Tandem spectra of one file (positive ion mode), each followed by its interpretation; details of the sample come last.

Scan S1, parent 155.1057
• 155.1054 — 0.35 = precursor
• 137.0817 — 0.12
• 119.0861 — 0.04
• 119.0625 — 0.03
• 112.0872 — 0.06
• 111.0804 — 0.03
• 110.0979 — 0.13
• 109.1450 — 0.02
• 109.1283 — 0.02
• 109.1013 — 1.00 = C8H13+
• 95.0834 — 0.12
• 95.0226 — 0.05
• 91.0548 — 0.10 = C7H7+
Call: Ion C9H15O2+, likely [M+H]+ of C9H14O2; structure open. Estimated probability 0.88. Elutes at 379 s.

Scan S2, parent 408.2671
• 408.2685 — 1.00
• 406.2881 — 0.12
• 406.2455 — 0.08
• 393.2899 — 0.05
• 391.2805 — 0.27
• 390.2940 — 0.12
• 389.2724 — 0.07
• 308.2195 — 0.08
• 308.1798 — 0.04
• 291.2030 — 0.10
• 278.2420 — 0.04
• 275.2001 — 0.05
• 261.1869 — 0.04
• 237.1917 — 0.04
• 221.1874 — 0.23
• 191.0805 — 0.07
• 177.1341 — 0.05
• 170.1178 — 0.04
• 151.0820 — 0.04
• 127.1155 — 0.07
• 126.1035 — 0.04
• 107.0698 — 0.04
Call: Best ion formula, uncertain: C21H39NNaO5+. Another ion of the same compound would help confirm this. Elutes at 388 s.

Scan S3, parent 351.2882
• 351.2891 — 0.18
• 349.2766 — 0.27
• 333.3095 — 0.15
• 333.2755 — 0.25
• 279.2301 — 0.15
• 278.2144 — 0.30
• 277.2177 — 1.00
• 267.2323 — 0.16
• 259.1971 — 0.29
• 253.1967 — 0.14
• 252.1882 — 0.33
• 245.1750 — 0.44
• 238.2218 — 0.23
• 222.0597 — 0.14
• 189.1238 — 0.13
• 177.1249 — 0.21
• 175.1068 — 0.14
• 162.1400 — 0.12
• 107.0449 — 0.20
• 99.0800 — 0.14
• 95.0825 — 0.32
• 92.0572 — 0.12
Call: Best ion formula, uncertain: C22H39O3+. Some main peaks are unassigned, so the spectrum may be mixed. Elutes at 423 s.

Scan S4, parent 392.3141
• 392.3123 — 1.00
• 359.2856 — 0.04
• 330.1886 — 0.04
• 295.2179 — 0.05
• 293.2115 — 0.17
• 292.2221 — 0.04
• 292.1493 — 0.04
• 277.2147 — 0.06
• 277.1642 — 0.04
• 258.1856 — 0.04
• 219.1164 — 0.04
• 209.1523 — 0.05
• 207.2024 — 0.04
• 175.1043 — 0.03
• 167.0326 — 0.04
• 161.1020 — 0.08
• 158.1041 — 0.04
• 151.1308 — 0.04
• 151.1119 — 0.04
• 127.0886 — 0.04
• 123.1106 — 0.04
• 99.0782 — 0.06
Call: Best ion formula, uncertain: C24H42NO3+. Elutes at 432 s.

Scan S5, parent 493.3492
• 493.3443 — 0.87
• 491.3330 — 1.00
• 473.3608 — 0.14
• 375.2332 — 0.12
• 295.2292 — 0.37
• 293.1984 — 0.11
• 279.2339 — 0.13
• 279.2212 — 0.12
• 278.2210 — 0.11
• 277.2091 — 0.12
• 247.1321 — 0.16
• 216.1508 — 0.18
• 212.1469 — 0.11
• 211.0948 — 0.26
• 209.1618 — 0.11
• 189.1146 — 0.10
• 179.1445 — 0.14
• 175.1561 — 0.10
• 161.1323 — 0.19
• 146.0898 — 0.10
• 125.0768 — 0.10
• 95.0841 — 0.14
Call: Best ion formula, uncertain: C27H50NaO6+. Another ion of the same compound would help confirm this. Elutes at 444 s.

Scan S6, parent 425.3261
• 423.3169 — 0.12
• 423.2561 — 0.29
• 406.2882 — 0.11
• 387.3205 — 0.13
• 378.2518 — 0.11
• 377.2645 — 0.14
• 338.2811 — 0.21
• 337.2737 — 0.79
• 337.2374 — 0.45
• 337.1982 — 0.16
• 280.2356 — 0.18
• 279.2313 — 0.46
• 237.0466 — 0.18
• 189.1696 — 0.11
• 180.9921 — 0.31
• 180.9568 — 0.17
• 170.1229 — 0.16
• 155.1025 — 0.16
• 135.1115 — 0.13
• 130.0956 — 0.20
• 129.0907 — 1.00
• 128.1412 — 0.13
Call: Fragments with one fitting formula: 135.1115 C5H15N2O2+. Elutes at 469 s.

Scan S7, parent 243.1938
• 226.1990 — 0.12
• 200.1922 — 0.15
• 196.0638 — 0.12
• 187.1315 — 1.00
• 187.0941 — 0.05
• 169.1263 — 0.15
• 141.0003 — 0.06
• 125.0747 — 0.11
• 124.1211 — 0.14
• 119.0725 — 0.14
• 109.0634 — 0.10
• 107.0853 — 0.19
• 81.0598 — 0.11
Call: Formula candidates: C14H27O3+, score 0.19. Mass differences fit C4H8 to 187.1315. Elutes at 473 s.

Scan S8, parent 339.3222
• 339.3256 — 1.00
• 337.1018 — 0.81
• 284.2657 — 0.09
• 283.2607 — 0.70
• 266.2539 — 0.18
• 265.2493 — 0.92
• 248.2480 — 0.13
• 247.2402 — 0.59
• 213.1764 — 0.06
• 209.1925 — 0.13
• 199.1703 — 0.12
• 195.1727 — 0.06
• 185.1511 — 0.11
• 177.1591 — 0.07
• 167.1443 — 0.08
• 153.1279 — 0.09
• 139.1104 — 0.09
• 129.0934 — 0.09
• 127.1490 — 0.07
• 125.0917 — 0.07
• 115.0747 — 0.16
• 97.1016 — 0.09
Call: Ion C22H43O2+, likely [M+H]+ of C22H42O2; structure open. Elutes at 489 s.

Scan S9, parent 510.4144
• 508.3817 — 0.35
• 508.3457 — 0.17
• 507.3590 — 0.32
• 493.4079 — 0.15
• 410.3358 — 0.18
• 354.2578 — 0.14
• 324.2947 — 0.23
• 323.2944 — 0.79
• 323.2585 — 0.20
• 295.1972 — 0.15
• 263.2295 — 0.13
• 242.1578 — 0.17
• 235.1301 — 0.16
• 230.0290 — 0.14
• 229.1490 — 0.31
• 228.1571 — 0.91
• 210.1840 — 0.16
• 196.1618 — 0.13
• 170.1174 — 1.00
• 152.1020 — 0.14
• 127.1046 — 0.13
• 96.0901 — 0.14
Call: Best ion formula, uncertain: C30H56NO5+. Elutes at 495 s.

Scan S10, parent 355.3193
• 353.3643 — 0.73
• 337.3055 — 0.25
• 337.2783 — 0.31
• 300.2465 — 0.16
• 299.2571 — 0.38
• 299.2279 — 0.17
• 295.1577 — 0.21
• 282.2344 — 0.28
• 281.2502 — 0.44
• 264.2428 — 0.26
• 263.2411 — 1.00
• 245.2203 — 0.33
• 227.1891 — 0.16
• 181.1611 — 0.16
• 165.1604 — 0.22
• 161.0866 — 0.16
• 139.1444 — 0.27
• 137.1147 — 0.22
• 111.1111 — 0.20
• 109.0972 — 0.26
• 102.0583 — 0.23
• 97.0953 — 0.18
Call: Best ion formula, uncertain: C22H43O3+. Some main peaks are unassigned, so the spectrum may be mixed. Elutes at 505 s.

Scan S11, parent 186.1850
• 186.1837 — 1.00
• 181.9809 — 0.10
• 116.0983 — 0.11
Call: Composition C11H24NO+; not identified further. A better scan would help confirm this. Elutes at 519 s.

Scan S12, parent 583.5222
• 581.4597 — 0.10
• 565.5060 — 0.06
• 547.5162 — 0.08
• 299.2568 — 0.21 = C18H35O3+
• 298.2642 — 0.09
• 284.2673 — 0.14
• 283.2633 — 1.00 = C18H35O2+
• 283.1852 — 0.09
• 266.2317 — 0.06
• 265.2534 — 0.51 = C18H33O+
• 265.2069 — 0.07
• 264.2453 — 0.06
• 253.2551 — 0.06 = C17H33O+
• 247.2421 — 0.14 = C18H31+
• 225.1877 — 0.07
• 181.1491 — 0.06
• 177.1700 — 0.08
• 163.1136 — 0.07 = C11H15O+
• 158.1022 — 0.06
• 153.1312 — 0.07
• 149.1345 — 0.07
• 143.1003 — 0.06
Call: Best ion formula, uncertain: C36H71O5+. Another ion of the same compound would help confirm this. Estimated probability 0.64. Elutes at 571 s.

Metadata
Organism or sample type: Homo sapiens
Acquired on: maXis
Clinical group: deceased
Material: skin swab
Treatment: decomposition of donor body outdoors
Extract: 80% methanol
Method: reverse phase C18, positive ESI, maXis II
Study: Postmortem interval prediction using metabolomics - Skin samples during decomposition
